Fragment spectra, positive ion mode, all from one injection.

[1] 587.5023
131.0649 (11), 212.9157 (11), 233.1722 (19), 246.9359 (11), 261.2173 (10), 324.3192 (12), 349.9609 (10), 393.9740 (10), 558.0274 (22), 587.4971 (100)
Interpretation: Ion formula C36H68NaO4+; adduct and structure open. This ion alone may not settle the call. RT 528 s.

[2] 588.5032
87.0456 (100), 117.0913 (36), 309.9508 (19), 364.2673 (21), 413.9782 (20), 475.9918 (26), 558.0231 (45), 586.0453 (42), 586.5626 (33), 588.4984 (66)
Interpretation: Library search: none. No formula scored well. Small ions: 117.0913 C6H13O2+. RT 529 s.

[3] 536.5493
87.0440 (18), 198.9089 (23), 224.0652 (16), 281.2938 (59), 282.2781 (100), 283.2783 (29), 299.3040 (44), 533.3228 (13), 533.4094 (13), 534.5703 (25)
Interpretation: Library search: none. No formula scored well. Small ions: 87.0440 C4H7O2+. RT 548 s.

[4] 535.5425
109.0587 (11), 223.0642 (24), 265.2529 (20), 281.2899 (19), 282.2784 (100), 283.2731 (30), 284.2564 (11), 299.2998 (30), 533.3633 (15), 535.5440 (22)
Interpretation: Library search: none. No formula scored well. RT 551 s.

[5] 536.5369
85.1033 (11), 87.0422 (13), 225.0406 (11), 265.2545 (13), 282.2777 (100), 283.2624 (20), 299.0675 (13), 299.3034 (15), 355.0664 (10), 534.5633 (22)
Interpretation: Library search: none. Candidate ion formulas, none certain: C35H70NO2+, score 0.09. RT 552 s.

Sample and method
Organism: Homo sapiens
Instrument: maXis
Study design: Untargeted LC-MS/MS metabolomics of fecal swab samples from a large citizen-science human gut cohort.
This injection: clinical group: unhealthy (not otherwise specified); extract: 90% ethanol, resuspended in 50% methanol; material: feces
Dataset: AmericanGut3K dataset
Tags: Fecal
